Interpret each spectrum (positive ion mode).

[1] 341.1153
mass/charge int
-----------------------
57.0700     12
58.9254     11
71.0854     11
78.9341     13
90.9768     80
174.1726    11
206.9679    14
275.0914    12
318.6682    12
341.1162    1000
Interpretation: By mass alone: 71.0854 C5H11+, 57.0700 C4H9+. No confident formula. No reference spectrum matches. RT 1456 s.

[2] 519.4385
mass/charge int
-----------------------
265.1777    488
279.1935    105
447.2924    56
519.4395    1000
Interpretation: Ranked ion formulas (unconfirmed): C31H60NaO4+, score 0.13. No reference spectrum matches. RT 1406 s.

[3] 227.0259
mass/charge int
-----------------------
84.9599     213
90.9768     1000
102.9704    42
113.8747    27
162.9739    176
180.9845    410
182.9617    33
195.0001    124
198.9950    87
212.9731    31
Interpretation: Likely inorganic or metal-containing ion. (p = 0.80). RT 1481 s.

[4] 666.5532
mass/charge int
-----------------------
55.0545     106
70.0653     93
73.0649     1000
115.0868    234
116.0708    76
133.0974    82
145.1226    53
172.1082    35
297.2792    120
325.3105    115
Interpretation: Tentatively CCCCCCCCCCCCCCCC(=O)OCCOCCOCCOCCOCCOCCOCCOCCCCCC or a related isomer (C36H72O9, [M+NH4]+). This scan alone may not settle the call. (p = 0.51). RT 1272 s.
Chance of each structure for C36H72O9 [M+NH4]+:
  51% CCCCCCCCCCCCCCCC(=O)OCCOCCOCCOCCOCCOCCOCCOCCCCCC
  49% not listed
Fragment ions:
  55.0545: C4H7+
  73.0649: C4H9O+
  145.1226: C8H17O2+
  297.2792: C19H37O2+
  325.3105: C21H41O2+

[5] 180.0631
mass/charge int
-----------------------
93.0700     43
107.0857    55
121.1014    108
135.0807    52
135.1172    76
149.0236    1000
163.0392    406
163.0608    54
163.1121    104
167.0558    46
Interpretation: Ion formula probably C7H11NNaO3+. Another ion of the same compound would help confirm this. Some main peaks are unassigned, so the spectrum may be mixed. RT 1721 s.

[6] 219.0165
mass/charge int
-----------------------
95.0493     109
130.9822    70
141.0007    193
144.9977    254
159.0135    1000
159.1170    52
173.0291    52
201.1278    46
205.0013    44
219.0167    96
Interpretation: No confident formula. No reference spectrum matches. RT 1668 s.

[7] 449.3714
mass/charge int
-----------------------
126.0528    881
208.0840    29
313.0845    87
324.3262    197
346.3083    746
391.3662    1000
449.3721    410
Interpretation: Tentatively carboxymethyl-dimethyl-[3-(octadecanoylamino)propyl]azanium, CCCCCCCCCCCCCCCCCC(=O)NCCC[N+](C)(C)CC(=O)[O-] or a related isomer (C25H50N2O3, [M+Na]+). (p = 0.58). RT 1296 s.
Chance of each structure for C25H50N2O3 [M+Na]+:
  58% carboxymethyl-dimethyl-[3-(octadecanoylamino)propyl]azanium, CCCCCCCCCCCCCCCCCC(=O)NCCC[N+](C)(C)CC(=O)[O-]
  42% not listed
Fragment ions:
  126.0528: C4H9NNaO2+
  324.3262: C21H42NO+
  346.3083: C21H41NNaO+
  391.3662: C23H48N2NaO+ (loss of C2H2O2)
  449.3721: C25H50N2NaO3+ (precursor)

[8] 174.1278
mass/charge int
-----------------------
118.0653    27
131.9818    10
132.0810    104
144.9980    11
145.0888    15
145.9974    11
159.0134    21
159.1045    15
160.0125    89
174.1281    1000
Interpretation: Ion C12H16N+, likely [M+H]+ of C12H15N; structure open. (p = 0.75). RT 1259 s.
Chance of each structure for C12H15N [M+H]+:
  25% 2,2,4-Trimethyl-1,2-dihydroquinoline, CC1=CC(C)(C)Nc2ccccc21
  75% not listed
Fragment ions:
  118.0653: C8H8N+ (loss of C4H8)
  132.0810: C9H10N+ (loss of C3H6)
  145.0888: C10H11N+•
  159.1045: C11H13N+•
  174.1281: C12H16N+ (precursor)

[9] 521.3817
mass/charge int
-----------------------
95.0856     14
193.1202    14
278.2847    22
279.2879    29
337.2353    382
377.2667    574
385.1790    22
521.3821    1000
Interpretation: Ion C29H54NaO6+, likely [M+Na]+ of C29H54O6; structure open. Likely class: Fatty Acyls. (p = 0.99). RT 1432 s.
Fragment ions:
  337.2353: C18H34NaO4+
  377.2667: C21H38NaO4+
  521.3821: C29H54NaO6+ (precursor)

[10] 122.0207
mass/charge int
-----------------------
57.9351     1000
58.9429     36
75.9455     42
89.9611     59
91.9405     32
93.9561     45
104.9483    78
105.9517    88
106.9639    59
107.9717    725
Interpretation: Likely inorganic or metal-containing ion. (p = 0.80). RT 1504 s.

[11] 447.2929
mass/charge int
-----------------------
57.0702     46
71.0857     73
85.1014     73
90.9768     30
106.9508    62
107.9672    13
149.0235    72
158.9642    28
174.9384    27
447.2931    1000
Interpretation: By mass alone: 85.1014 C6H13+, 71.0857 C5H11+, 57.0702 C4H9+. No confident formula. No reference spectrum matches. RT 1417 s.

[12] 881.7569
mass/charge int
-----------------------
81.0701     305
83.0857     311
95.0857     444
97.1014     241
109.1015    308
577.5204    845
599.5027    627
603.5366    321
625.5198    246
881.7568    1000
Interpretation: Ion C55H102NaO6+, likely [M+Na]+ of C55H102O6; structure open. Likely class: Glycerolipids. (p = 0.92). RT 1422 s.
Fragment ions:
  81.0701: C6H9+
  83.0857: C6H11+
  95.0857: C7H11+
  97.1014: C7H13+
  109.1015: C8H13+
  603.5366: C39H71O4+
  625.5198: C39H70NaO4+
  881.7568: C55H102NaO6+ (precursor)

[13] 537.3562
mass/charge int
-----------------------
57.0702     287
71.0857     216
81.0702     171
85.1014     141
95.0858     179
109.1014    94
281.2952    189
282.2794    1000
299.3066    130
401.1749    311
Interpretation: By mass alone: 109.1014 C8H13+, 95.0858 C7H11+, 85.1014 C6H13+, 81.0702 C6H9+, 71.0857 C5H11+, 57.0702 C4H9+. No confident formula. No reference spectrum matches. RT 1436 s.

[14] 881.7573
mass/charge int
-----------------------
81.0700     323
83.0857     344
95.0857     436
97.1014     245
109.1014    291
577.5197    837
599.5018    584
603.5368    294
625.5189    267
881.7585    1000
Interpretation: Ion C55H102NaO6+, likely [M+Na]+ of C55H102O6; structure open. Likely class: Glycerolipids. (p = 0.92). RT 1457 s.
Fragment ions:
  81.0700: C6H9+
  83.0857: C6H11+
  95.0857: C7H11+
  97.1014: C7H13+
  109.1014: C8H13+
  603.5368: C39H71O4+
  625.5189: C39H70NaO4+
  881.7585: C55H102NaO6+ (precursor)

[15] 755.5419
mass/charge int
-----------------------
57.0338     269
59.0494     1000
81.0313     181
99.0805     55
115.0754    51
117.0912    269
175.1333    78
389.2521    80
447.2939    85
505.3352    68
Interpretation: By mass alone: 117.0912 C6H13O2+, 99.0805 C6H11O+, 59.0494 C3H7O+, 57.0338 C3H5O+. No confident formula. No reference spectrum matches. RT 1284 s.

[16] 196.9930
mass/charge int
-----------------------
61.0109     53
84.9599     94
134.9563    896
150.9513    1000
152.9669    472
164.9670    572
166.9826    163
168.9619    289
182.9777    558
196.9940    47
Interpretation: Likely inorganic or metal-containing ion. (p = 0.80). RT 1513 s.

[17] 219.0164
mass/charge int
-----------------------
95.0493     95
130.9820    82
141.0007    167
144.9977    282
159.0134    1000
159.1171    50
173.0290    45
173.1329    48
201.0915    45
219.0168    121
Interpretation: No confident formula. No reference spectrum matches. RT 1647 s.

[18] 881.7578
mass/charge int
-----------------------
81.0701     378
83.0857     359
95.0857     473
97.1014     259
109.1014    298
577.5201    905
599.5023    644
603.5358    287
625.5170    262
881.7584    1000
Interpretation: Ion C55H102NaO6+, likely [M+Na]+ of C55H102O6; structure open. Likely class: Glycerolipids. (p = 0.92). RT 1339 s.
Fragment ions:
  81.0701: C6H9+
  83.0857: C6H11+
  95.0857: C7H11+
  97.1014: C7H13+
  109.1014: C8H13+
  625.5170: C39H70NaO4+
  881.7584: C55H102NaO6+ (precursor)

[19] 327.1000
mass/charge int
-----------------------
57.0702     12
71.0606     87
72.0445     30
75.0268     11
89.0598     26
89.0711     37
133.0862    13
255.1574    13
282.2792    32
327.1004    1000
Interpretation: By mass alone: 133.0862 C6H13O3+, 89.0711 C3H9N2O+, 89.0598 C4H9O2+, 72.0445 C3H6NO+, 71.0606 C3H7N2+, 57.0702 C4H9+. Possible markers: 133.0862 (polyethylene glycol unit), 89.0598 (polyethylene glycol unit). No confident formula. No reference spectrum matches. RT 1273 s.

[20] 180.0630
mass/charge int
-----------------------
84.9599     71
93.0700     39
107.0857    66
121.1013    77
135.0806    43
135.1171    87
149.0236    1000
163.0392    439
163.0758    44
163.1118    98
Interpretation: Ion formula probably C7H11NNaO3+. Another ion of the same compound would help confirm this. Some main peaks are unassigned, so the spectrum may be mixed. RT 1599 s.

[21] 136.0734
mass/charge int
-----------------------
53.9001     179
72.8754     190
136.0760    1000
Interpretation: Ion formula probably C6H11NNaO+. This scan alone may not settle the call. RT 1430 s.

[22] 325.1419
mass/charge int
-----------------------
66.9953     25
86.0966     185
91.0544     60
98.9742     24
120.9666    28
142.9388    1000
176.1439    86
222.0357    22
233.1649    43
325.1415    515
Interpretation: By mass alone: 91.0544 C7H7+, 86.0966 C5H12N+. Possible markers: 86.0966 (leucine or isoleucine immonium). No confident formula. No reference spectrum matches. RT 1454 s.

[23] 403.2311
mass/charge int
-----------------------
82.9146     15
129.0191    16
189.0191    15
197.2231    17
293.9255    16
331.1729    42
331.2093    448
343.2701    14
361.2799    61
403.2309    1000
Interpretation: Ion formula probably C18H36NaO8+. Likely class: Carboxylic acids and derivatives. This scan alone may not settle the call. (p = 0.76). RT 1412 s.
Chance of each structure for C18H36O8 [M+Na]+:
  29% CCC(C)COCCOCCOCCOCCOCCOCCC(=O)O
  18% CCCCCOCCOCCOCCOCCOCCOCCC(=O)O
  53% not listed
Fragment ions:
  331.1729: C14H28NaO7+ (loss of C4H8O)
  331.2093: C15H32NaO6+ (loss of C3H4O2)
  403.2309: C18H36NaO8+ (precursor)

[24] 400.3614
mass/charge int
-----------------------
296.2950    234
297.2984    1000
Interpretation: Ion formula C23H47N2O3+; adduct and structure open. What was isolated is the M+1 isotope of that ion. RT 1245 s.

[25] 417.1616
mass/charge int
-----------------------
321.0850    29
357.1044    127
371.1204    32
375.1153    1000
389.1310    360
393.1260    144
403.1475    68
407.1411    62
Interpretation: Mass differences fit C2H4 to 389.1310, C3H6 to 375.1153. Ranked ion formulas (unconfirmed): C16H25N4O9+, score 0.15. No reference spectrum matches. RT 1500 s.

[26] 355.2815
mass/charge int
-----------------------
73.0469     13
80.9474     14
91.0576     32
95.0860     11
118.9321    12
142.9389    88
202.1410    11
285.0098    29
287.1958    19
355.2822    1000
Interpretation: By mass alone: 95.0860 C7H11+. No confident formula. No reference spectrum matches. RT 1317 s.

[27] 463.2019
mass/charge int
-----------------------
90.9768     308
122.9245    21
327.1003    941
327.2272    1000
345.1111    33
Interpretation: No confident formula. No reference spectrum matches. RT 1347 s.

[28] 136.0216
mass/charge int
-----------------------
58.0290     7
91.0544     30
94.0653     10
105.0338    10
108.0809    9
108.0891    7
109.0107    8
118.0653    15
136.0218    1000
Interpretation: Ion formula probably C7H6NS+. RT 1625 s.

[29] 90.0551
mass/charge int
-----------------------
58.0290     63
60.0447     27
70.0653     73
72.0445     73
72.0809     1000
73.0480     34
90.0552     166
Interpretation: Ion formula probably C3H8NO2+. Some main peaks are unassigned, so the spectrum may be mixed. RT 1608 s.

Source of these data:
Instrument: Q Exactive HF
Study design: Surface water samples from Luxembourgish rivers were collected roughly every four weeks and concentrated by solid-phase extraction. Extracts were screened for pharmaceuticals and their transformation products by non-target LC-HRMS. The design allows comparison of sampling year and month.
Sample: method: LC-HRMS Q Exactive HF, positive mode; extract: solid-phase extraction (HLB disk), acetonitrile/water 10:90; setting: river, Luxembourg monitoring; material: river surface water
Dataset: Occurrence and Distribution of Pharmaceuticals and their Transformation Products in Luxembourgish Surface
